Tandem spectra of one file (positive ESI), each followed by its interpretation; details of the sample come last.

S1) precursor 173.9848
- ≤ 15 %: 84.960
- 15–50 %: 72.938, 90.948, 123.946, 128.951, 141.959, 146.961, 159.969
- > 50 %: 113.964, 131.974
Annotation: Reads as inorganic or metal-containing ion. Eluted at 1679 s.

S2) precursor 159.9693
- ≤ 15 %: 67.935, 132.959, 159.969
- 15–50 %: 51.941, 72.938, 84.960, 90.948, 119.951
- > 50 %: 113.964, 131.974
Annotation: Reads as inorganic or metal-containing ion. Eluted at 1665 s.

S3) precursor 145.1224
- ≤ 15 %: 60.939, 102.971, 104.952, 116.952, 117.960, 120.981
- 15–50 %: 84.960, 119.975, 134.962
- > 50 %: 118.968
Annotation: Likely formula C8H16O2 ([M+H]+, ion C8H17O2+). Some main peaks are unassigned, so the spectrum may be mixed. Eluted at 1670 s.

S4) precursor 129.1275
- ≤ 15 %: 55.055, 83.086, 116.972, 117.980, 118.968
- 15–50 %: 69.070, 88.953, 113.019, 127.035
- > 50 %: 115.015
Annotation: Likely formula C8H16O ([M+H]+, ion C8H17O+). Some main peaks are unassigned, so the spectrum may be mixed. Eluted at 1663 s.

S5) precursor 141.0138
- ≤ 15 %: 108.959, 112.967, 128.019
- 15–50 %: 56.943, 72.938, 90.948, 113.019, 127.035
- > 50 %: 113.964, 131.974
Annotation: Reads as inorganic or metal-containing ion. Eluted at 1668 s.

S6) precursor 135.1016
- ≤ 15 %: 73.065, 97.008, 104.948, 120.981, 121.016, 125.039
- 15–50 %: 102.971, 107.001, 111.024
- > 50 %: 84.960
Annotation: Likely formula C6H14O3 ([M+H]+, ion C6H15O3+). Some main peaks are unassigned, so the spectrum may be mixed. Eluted at 1669 s.

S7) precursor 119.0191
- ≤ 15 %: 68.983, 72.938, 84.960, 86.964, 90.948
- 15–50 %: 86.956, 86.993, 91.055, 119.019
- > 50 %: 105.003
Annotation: Probably not a sample metabolite as such: magnesium adduct ion, MgC2H7O4+. Eluted at 1667 s.

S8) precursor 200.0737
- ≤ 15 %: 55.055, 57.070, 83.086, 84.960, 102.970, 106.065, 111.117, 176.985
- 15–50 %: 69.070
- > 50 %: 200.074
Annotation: Fragments with one fitting formula: 106.065 C7H8N+, 83.086 C6H11+, 69.070 C5H9+, 57.070 C4H9+, 55.055 C4H7+. Eluted at 1664 s.

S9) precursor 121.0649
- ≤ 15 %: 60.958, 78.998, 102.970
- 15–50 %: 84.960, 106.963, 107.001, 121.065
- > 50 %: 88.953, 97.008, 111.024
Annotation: Ion formula probably C8H9O+. This spectrum alone may not be enough to confirm it. Some main peaks are unassigned, so the spectrum may be mixed. Eluted at 1663 s.

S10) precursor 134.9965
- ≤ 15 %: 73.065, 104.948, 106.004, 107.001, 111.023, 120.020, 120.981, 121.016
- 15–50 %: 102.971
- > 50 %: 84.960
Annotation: Reads as metal adduct ion. Eluted at 1668 s.

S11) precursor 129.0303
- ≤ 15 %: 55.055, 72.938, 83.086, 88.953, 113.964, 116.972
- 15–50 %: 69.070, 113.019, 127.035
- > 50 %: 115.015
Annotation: Not annotated. Eluted at 1669 s.

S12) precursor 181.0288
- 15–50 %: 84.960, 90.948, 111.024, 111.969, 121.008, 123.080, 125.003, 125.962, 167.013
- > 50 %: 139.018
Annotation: Probably not a sample metabolite as such: calcium adduct ion, CaC6H9N2O2+. Eluted at 1678 s.

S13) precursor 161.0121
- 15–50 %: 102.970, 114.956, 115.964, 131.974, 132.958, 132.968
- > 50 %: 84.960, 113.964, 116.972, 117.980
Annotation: Reads as inorganic or metal-containing ion. Eluted at 1664 s.

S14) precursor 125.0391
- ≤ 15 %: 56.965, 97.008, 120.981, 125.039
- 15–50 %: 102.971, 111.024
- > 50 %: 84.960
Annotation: Reads as inorganic or metal-containing ion. This scan alone may not settle the call. Eluted at 1664 s.

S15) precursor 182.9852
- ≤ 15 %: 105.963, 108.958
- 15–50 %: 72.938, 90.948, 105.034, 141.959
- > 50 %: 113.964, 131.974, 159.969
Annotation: Reads as inorganic or metal-containing ion. Eluted at 1673 s.

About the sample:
Organism: Pavona decussata
Mass spectrometer: ThermoTM Q-ExactiveTM mass spectrometer
Preparation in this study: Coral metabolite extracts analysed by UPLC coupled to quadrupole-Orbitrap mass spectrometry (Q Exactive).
Sample: material: coral
Data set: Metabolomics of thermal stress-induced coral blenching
